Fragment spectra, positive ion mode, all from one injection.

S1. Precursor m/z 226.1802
very strong (50-100%) at m/z 226.180 [C13H24NO2+ precursor].
strong (15-50%) at m/z 167.107 [C10H15O2+ loss of C3H9N].
medium (4-15%) at m/z 162.007, 91.054 [C7H7+], 84.960, 152.107 [C9H14NO+ loss of C4H10O], 194.154 [C12H20NO+ loss of CH4O], 161.970, 107.086 [C8H11+].
weak (0-4%) at m/z 135.080.
The ion is C13H24NO2+. A better scan would help confirm this. Elutes at 567 s.
Chance of each structure: 13-amino-13-oxotridecanoic acid, NC(=O)CCCCCCCCCCCC(=O)O as [M+H-H2O]+ (in silico), p=7% | 12-cyanododecanoic acid, N#CCCCCCCCCCCCC(=O)O as [M+H]+, p=4% | none of these, p=89%

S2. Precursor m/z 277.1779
very strong (50-100%) at m/z 277.178 [C15H26NaO3+ precursor].
strong (15-50%) at m/z 259.169.
medium (4-15%) at m/z 173.132 [C13H17+], 107.086 [C8H11+], 231.175, 133.101 [C10H13+], 121.101 [C9H13+], 217.159 [C15H21O+ loss of H5NaO2], 213.163, 119.085 [C9H11+].
C15H26NaO3+; most likely C15H26O3 as [M+Na]+. No structure assigned. A better scan would help confirm this. Elutes at 568 s.

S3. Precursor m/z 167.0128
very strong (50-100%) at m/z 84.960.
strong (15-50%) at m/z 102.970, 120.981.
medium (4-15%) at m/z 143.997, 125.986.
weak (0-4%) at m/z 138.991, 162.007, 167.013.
Likely inorganic or metal-containing ion. Elutes at 570 s.

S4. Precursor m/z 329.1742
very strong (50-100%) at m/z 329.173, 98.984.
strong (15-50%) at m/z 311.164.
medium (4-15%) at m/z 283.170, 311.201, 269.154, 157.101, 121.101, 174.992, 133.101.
The ion is C20H25O4+. Elutes at 571 s.

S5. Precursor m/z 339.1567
very strong (50-100%) at m/z 339.157 [C19H24NaO4+ precursor].
strong (15-50%) at m/z 165.016 [C6H6NaO4+].
weak (0-4%) at m/z 322.172, 322.210, 304.197, 95.085 [C7H11+], 109.101 [C8H13+], 105.070 [C8H9+], 276.206, 107.085 [C8H11+].
Tentative composition C19H24NaO4+. Elutes at 572 s.

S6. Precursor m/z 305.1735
very strong (50-100%) at m/z 305.173 [C18H25O4+ precursor].
strong (15-50%) at m/z 287.200, 287.165 [C18H23O3+ loss of H2O], 245.154 [C16H21O2+ loss of C2H4O2], 259.169 [C17H23O2+ loss of CH2O2].
medium (4-15%) at m/z 109.101 [C8H13+], 121.101 [C9H13+], 171.117 [C13H15+], 95.086 [C7H11+], 133.101 [C10H13+].
The ion is C18H25O4+. Elutes at 572 s.

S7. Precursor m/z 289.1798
very strong (50-100%) at m/z 289.179 [C18H25O3+ precursor], 90.977.
strong (15-50%) at m/z 271.169 [C18H23O2+ loss of H2O], 243.175 [C17H23O+ loss of CH2O2], 220.935, 171.117 [C13H15+], 231.139 [C15H19O2+ loss of C3H6O].
medium (4-15%) at m/z 185.132 [C14H17+], 187.112 [C13H15O+], 133.101 [C10H13+].
The ion is C18H25O3+. Elutes at 572 s.
Chance of each structure for C18H24O3 [M+H]+: Hynapene B, CC1=C(C=CC=CC(=O)O)C2C(C)CC(C)CC2CC1=O, p=8% | CC(=O)C=CC=C(C)C=CC1=C(C)C(=O)C(O)CC1(C)C, p=4% | none of these, p=88%

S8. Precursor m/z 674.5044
very strong (50-100%) at m/z 117.091 [C6H13O2+].
strong (15-50%) at m/z 175.133 [C9H19O3+].
medium (4-15%) at m/z 233.175 [C12H25O4+], 115.075 [C6H11O2+], 99.080 [C6H11O+].
weak (0-4%) at m/z 101.096, 291.217, 135.101, 97.065, 447.345.
[M+NH4]+ of C33H68O12, probably PPG (11), CC(O)COC(C)COC(C)COC(C)COC(C)COC(C)COC(C)COC(C)COC(C)COC(C)COC(C)CO. Class: Organooxygen compounds. Elutes at 573 s.
Chance of each structure for C33H68O12 [M+NH4]+: PPG (11), CC(O)COC(C)COC(C)COC(C)COC(C)COC(C)COC(C)COC(C)COC(C)COC(C)COC(C)CO, p=71% | none of these, p=29%

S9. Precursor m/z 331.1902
very strong (50-100%) at m/z 331.189 [C20H27O4+ precursor], 175.016.
strong (15-50%) at m/z 313.180 [C20H25O3+ loss of H2O], 285.185 [C19H25O2+ loss of CH2O2], 275.067, 314.183, 83.049 [C5H7O+], 149.096 [C10H13O+].
medium (4-15%) at m/z 271.169 [C18H23O2+ loss of C2H4O2], 295.169 [C20H23O2+ loss of 2 H2O].
The ion is C20H27O4+. Elutes at 574 s.

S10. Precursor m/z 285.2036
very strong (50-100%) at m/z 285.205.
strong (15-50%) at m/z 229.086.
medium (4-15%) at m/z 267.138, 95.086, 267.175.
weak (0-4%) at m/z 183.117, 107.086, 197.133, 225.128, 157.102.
Not annotated. Elutes at 574 s.

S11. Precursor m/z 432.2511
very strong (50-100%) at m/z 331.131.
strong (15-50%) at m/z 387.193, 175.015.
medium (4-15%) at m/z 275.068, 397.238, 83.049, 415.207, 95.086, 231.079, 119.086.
Candidate ion formulas, none certain: C21H39NO6P+ (79% of fragment height). Neutral losses: C2H7N to 387.193. Fragments with one fitting formula: 119.086 C9H11+, 95.086 C7H11+, 83.049 C5H7O+. Elutes at 576 s.

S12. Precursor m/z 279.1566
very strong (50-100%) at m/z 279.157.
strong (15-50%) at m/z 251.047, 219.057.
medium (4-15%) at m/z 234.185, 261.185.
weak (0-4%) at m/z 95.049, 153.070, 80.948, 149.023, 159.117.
The ion is C14H24NaO4+. This ion alone may not settle the call. Elutes at 577 s.

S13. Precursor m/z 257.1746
very strong (50-100%) at m/z 243.159 [C13H23O4+ loss of CH2], 161.132 [C12H17+ loss of C2H8O4].
strong (15-50%) at m/z 179.143 [C12H19O+ loss of C2H6O3], 189.127 [C13H17O+ loss of CH8O3], 95.086 [C7H11+], 207.138 [C13H19O2+ loss of CH6O2].
medium (4-15%) at m/z 171.117 [C13H15+ loss of CH10O4], 119.086 [C9H11+], 81.070 [C6H9+], 133.101 [C10H13+].
A weak lead: FA 13:2;O2 methyl ester, C14H24O4, [M+H]+. Elutes at 578 s.

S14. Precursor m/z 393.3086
very strong (50-100%) at m/z 393.308 [C21H42N2NaO3+ precursor], 335.303 [C19H40N2NaO+ loss of C2H2O2].
strong (15-50%) at m/z 290.245 [C17H33NNaO+], 126.053 [C4H9NNaO2+], 268.263 [C17H34NO+].
weak (0-4%) at m/z 121.101 [C9H13+], 95.086 [C7H11+], 149.023, 268.237, 163.112.
Likely Myristamidopropyl betaine, CCCCCCCCCCCCCC(=O)NCCC[N+](C)(C)CC(=O)[O-] or a close isomer (C21H42N2O3, [M+Na]+). Class: Carboxylic acids and derivatives. Elutes at 579 s.
Chance of each structure for C21H42N2O3 [M+Na]+: Myristamidopropyl betaine, CCCCCCCCCCCCCC(=O)NCCC[N+](C)(C)CC(=O)[O-], p=72% | none of these, p=28%

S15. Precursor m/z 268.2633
very strong (50-100%) at m/z 268.263 [C17H34NO+ precursor].
medium (4-15%) at m/z 180.138, 95.086 [C7H11+], 232.171, 93.070 [C7H9+], 109.101 [C8H13+], 81.070 [C6H9+], 121.101 [C9H13+].
weak (0-4%) at m/z 85.101 [C6H13+], 90.977.
The ion is C17H34NO+. A better scan would help confirm this. Elutes at 579 s.

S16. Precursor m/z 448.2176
very strong (50-100%) at m/z 155.070 [C8H11O3+].
medium (4-15%) at m/z 87.044 [C4H7O2+], 259.117 [C12H19O6+], 241.107 [C12H17O5+], 173.081 [C8H13O4+], 431.191 [C20H31O10+ loss of NH3], 345.154 [C16H25O8+], 407.221.
weak (0-4%) at m/z 407.179, 431.247.
[M+NH4]+ of C20H30O10; best candidate, uncertain: CC1CC(=O)OC(C)CC(=O)OC(C)CC(=O)OC(C)CC(=O)OC(C)CC(=O)O1. Elutes at 580 s.
Chance of each structure for C20H30O10 [M+NH4]+: CC1CC(=O)OC(C)CC(=O)OC(C)CC(=O)OC(C)CC(=O)OC(C)CC(=O)O1, p=65% | CCC1OC(=O)C(CC)OC(=O)C(CC)OC(=O)C(CC)OC(=O)C(CC)OC1=O, p=3% | none of these, p=32%

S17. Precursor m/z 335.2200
very strong (50-100%) at m/z 185.153 [C11H21O2+], 335.221 [C20H31O4+ precursor].
strong (15-50%) at m/z 317.210 [C20H29O3+ loss of H2O], 101.060 [C5H9O2+].
medium (4-15%) at m/z 247.203, 299.201 [C20H27O2+ loss of 2 H2O], 145.101 [C11H13+], 123.080 [C8H11O+], 143.013, 121.101 [C9H13+].
Tentative composition C20H31O4+. A better scan would help confirm this. Elutes at 583 s.
Chance of each structure for C20H30O4 [M+H]+: C=CC1(C)CC(O)C2(CCC3C(C)(C(=O)O)CCCC3(C)C2=O)C1, p=24% | C=C1C2CCC3(CCC4C(C)(C(=O)O)CCCC4(C)C3(O)C2)C1O, p=3% | CC1(C)CCCC2(C)C1CCC13C(O)OC4OC(=O)C(CCC21)C43, p=3% | none of these, p=70%

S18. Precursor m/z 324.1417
very strong (50-100%) at m/z 155.031 [C5H8NaO4+], 277.141, 123.117 [C9H15+], 307.191.
strong (15-50%) at m/z 324.142 [C14H23NNaO6+ precursor], 289.180, 81.070 [C6H9+], 95.086 [C7H11+], 261.185, 89.060 [C4H9O2+].
C14H23NNaO6+; most likely C14H23NO6 as [M+Na]+. No structure assigned. Class: Fatty Acyls. A better scan would help confirm this. Elutes at 587 s.

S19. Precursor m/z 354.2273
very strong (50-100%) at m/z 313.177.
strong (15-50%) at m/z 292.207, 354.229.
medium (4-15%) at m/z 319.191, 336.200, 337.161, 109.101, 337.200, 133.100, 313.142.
Tentative composition C19H32NO5+. Some main peaks are unassigned, so the spectrum may be mixed. Elutes at 588 s.

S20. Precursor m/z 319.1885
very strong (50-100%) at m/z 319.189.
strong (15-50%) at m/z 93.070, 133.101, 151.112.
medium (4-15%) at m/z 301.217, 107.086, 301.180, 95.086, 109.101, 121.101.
Candidate ion formulas, none certain: C17H28NaO4+ (82% of fragment height). Fragments with one fitting formula: 151.112 C10H15O+, 133.101 C10H13+, 121.101 C9H13+, 109.101 C8H13+, 107.086 C8H11+, 95.086 C7H11+, 93.070 C7H9+. Elutes at 589 s.

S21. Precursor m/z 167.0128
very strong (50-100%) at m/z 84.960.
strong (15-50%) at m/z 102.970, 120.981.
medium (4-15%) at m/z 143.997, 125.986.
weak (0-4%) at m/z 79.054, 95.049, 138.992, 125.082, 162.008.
Likely inorganic or metal-containing ion. Elutes at 591 s.

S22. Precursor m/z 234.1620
very strong (50-100%) at m/z 234.162 [C12H25ClNO+ precursor].
strong (15-50%) at m/z 83.086 [C6H11+], 163.148, 97.101 [C7H13+], 198.185 [C12H24NO+ loss of HCl], 181.159.
medium (4-15%) at m/z 107.086 [C8H11+], 81.070 [C6H9+], 100.076 [C5H10NO+], 114.091 [C6H12NO+].
[M+H]+ of C12H24ClNO; a weak lead is 12-chlorododecanamide, NC(=O)CCCCCCCCCCCCl or something close to it. Elutes at 591 s.
Chance of each structure for C12H24ClNO [M+H]+: 12-chlorododecanamide, NC(=O)CCCCCCCCCCCCl, p=68% | none of these, p=32%

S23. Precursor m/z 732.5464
very strong (50-100%) at m/z 117.091 [C6H13O2+].
strong (15-50%) at m/z 175.133 [C9H19O3+], 115.075 [C6H11O2+].
medium (4-15%) at m/z 233.175 [C12H25O4+], 99.081 [C6H11O+], 101.096 [C6H13O+].
weak (0-4%) at m/z 291.216, 157.122, 97.065, 159.138.
[M+NH4]+ of C36H74O13, probably PPG (12), CC(O)COC(C)COC(C)COC(C)COC(C)COC(C)COC(C)COC(C)COC(C)COC(C)COC(C)COC(C)CO. Elutes at 591 s.
Chance of each structure for C36H74O13 [M+NH4]+: PPG (12), CC(O)COC(C)COC(C)COC(C)COC(C)COC(C)COC(C)COC(C)COC(C)COC(C)COC(C)COC(C)CO, p=89% | none of these, p=11%

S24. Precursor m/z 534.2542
very strong (50-100%) at m/z 155.070 [C8H11O3+].
medium (4-15%) at m/z 345.154 [C16H25O8+], 87.044 [C4H7O2+], 241.108 [C12H17O5+], 534.247, 173.081 [C8H13O4+], 137.097 [C9H13O+], 95.085 [C7H11+], 136.090, 159.028 [C6H7O5+].
[M+NH4]+ of C24H36O12; best candidate, uncertain: CC1CC(=O)OC(C)CC(=O)OC(C)CC(=O)OC(C)CC(=O)OC(C)CC(=O)OC(C)CC(=O)O1. Elutes at 591 s.
Chance of each structure for C24H36O12 [M+NH4]+: CC1CC(=O)OC(C)CC(=O)OC(C)CC(=O)OC(C)CC(=O)OC(C)CC(=O)OC(C)CC(=O)O1, p=59% | CCC1OC(=O)C(CC)OC(=O)C(CC)OC(=O)C(CC)OC(=O)C(CC)OC(=O)C(CC)OC1=O, p=9% | none of these, p=32%

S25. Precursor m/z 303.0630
very strong (50-100%) at m/z 116.053 [C5H10NS+].
strong (15-50%) at m/z 88.022 [C3H6NS+], 285.185, 303.063 [C10H20N2NaOS3+ precursor], 95.086 [C7H11+], 257.190, 109.101 [C8H13+].
medium (4-15%) at m/z 119.086 [C9H11+], 121.101 [C9H13+], 133.101 [C10H13+].
[M+Na]+ of C10H20N2OS3; best candidate, uncertain: S-(diethylcarbamothioylsulfanyl) N,N-diethylcarbamothioate, CCN(CC)C(=O)SSC(=S)N(CC)CC. This ion alone may not settle the call. Elutes at 593 s.

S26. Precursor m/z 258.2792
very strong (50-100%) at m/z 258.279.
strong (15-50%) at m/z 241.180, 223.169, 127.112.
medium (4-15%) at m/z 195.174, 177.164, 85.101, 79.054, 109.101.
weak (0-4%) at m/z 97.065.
Tentative composition C16H36NO+. A better scan would help confirm this. Elutes at 594 s.

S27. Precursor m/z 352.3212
very strong (50-100%) at m/z 335.295 [C22H39O2+ loss of NH3], 95.086 [C7H11+], 81.070 [C6H9+], 109.101 [C8H13+].
strong (15-50%) at m/z 123.117 [C9H15+], 83.086 [C6H11+], 317.283 [C22H37O+ loss of H2O + NH3], 121.101 [C9H13+], 352.321 [C22H42NO2+ precursor], 97.101 [C7H13+].
A weak lead: FA 22:3, C22H38O2, [M+NH4]+. Elutes at 595 s.

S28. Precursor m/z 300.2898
very strong (50-100%) at m/z 300.290 [C18H38NO2+ precursor].
strong (15-50%) at m/z 109.101 [C8H13+], 265.216, 149.133 [C11H17+], 95.086 [C7H11+], 104.071 [C4H10NO2+], 83.086 [C6H11+], 123.117 [C9H15+], 107.086 [C8H11+], 121.101 [C9H13+].
C18H38NO2+; most likely C18H37NO2 as [M+H]+. No structure assigned. Elutes at 596 s.

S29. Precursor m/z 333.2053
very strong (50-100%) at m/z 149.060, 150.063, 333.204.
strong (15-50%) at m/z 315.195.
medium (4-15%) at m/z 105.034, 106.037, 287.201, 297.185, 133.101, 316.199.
Neutral losses: H2O to 315.195. Fragments with one fitting formula: 133.101 C10H13+. Elutes at 598 s.

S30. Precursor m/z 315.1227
very strong (50-100%) at m/z 149.060 [C9H9O2+].
strong (15-50%) at m/z 105.034 [C7H5O+ benzoyl].
weak (0-4%) at m/z 297.185, 269.190, 95.085, 95.049, 109.101, 81.070, 171.117, 121.101.
[M+H]+ of C18H18O5, probably Diethylene glycol dibenzoate, O=C(OCCOCCOC(=O)c1ccccc1)c1ccccc1. Elutes at 599 s.
Chance of each structure for C18H18O5 [M+H]+: Diethylene glycol dibenzoate, O=C(OCCOCCOC(=O)c1ccccc1)c1ccccc1, p=83% | none of these, p=17%

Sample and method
Source given for the study: environmental samples
Mass spectrometer: Q Exactive
Study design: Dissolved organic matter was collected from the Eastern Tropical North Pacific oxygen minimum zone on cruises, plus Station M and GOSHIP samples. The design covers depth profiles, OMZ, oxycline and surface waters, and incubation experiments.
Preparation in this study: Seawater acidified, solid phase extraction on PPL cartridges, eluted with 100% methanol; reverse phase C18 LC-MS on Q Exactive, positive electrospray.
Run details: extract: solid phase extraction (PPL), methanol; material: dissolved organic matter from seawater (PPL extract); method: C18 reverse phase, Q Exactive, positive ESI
Title: Lab ETNP 2017 and 2018
Repository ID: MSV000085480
